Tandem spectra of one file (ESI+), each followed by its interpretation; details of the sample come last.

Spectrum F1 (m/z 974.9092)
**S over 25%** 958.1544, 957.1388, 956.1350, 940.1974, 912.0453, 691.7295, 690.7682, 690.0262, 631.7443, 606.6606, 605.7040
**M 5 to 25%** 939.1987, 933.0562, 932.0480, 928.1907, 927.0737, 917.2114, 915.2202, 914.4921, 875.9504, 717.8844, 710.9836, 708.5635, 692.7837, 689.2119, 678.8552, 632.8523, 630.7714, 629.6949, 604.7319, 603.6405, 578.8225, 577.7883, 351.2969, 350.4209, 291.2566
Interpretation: Best ion formula, uncertain: C62H120NO6+. tR 72.2 min.

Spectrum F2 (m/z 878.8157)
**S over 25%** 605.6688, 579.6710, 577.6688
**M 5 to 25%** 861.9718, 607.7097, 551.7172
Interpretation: Composition C55H108NO6+; not identified further. A better scan would help confirm this. tR 72.3 min.

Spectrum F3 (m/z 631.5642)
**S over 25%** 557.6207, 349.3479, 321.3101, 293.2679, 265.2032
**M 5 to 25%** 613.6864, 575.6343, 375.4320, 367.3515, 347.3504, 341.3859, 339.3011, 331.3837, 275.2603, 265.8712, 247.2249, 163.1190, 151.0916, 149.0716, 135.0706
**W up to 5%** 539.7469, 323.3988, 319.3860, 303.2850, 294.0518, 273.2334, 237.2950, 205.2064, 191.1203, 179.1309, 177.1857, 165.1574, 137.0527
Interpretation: Best ion formula, uncertain: C41H75O4+. tR 72.2 min.

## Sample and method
Source: Homo sapiens
Mass spectrometer: LTQ Orbitrap Velos
Run details: treatment: icMERS-CoV infection; material: primary human airway epithelial cells; method: lipidomics LC-MS/MS positive mode, HSS T3 column, LTQ Orbitrap Velos; time: 0 h
Data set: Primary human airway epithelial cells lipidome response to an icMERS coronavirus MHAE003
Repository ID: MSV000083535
